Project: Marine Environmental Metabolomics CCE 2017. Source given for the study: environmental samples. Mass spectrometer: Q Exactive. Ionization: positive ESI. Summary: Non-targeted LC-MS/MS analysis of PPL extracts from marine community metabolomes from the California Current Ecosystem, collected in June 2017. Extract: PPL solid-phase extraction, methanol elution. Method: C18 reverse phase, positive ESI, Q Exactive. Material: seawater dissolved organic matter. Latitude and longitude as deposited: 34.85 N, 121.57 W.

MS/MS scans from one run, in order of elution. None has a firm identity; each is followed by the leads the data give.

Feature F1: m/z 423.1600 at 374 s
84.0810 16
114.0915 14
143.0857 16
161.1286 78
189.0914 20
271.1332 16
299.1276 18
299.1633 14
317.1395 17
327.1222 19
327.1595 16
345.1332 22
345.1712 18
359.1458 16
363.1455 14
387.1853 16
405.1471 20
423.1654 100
Likely calcium adduct ion: CaC16H33NO7S+. A better scan would help confirm this.

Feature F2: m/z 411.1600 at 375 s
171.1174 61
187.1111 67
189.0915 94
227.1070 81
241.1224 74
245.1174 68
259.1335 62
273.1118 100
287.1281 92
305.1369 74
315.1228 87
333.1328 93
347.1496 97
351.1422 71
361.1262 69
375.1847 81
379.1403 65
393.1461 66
Likely calcium adduct ion: CaC15H33NO7S+.

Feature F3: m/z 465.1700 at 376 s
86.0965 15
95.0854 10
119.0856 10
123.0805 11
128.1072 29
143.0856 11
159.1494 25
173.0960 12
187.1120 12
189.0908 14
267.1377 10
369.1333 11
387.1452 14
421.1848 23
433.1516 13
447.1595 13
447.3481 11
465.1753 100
Neutral losses: H2O to 447.1595. By mass alone: 159.1494 C8H19N2O+, 143.0856 C11H11+, 128.1072 C7H14NO+, 123.0805 C8H11O+, 119.0856 C9H11+, 95.0854 C7H11+, 86.0965 C5H12N+. No formula scored well. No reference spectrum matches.

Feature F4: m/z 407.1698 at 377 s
109.0646 15 C7H9O+
157.1011 15 C12H13+
241.1229 19 C16H17O2+
269.1178 14 C17H17O3+
283.1328 18 C18H19O3+
285.1482 14 C18H21O3+
297.1478 15 C19H21O3+
301.1436 22 C18H21O4+
311.1277 20 C19H19O4+ loss of C2H8O4
325.1431 16 C20H21O4+ loss of CH6O4
329.1391 23 C19H21O5+ loss of C2H6O3
343.1546 25 C20H23O5+ loss of CH2O2 + H2O
361.1657 18 C20H25O6+ loss of CH2O2
371.1489 14 C21H23O6+ loss of 2 H2O
375.1466 18
389.1589 34 C21H25O7+ loss of H2O
389.2041 38
407.1697 100 precursor
Likely formula C21H26O8 ([M+H]+, ion C21H27O8+).

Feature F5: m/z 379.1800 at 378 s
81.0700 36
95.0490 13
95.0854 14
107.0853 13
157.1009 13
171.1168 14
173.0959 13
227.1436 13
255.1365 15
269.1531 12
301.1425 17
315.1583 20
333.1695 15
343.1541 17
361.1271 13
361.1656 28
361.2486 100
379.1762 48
Likely calcium adduct ion: CaC16H34NO4Cl+.

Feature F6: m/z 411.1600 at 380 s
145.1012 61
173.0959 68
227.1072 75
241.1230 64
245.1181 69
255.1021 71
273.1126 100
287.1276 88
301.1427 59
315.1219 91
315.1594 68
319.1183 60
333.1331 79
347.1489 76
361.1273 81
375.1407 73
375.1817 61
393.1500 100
Likely calcium adduct ion: CaC15H33NO7S+.

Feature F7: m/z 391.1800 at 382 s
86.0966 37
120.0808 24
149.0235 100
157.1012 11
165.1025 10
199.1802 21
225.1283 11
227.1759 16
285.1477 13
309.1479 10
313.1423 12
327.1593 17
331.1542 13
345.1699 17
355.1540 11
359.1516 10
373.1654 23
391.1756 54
By mass alone: 165.1025 C9H13N2O+, 157.1012 C12H13+, 120.0808 C8H10N+, 86.0966 C5H12N+. Ranked ion formulas (unconfirmed): C19H27N4O3S+ 0.11. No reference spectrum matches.

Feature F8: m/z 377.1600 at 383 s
157.1012 14 C12H13+
171.1165 13 C13H15+
211.1121 13 C15H15O+
225.1276 12 C16H17O+
253.1233 17 C17H17O2+
267.1382 12 C18H19O2+
271.1331 14 C17H19O3+
285.1488 13 C18H21O3+ loss of C2H4O4
299.0993 20
299.1284 12 C18H19O4+ loss of C2H6O3
313.1425 19
313.1797 14
317.1396 14 C18H21O5+ loss of C2H4O2
331.1542 34 C19H23O5+ loss of CH2O2
341.1387 12 C20H21O5+ loss of 2 H2O
359.1483 28 C20H23O6+ loss of H2O
359.1860 21
377.1587 100 precursor
Likely formula C20H24O7 ([M+H]+, ion C20H25O7+).
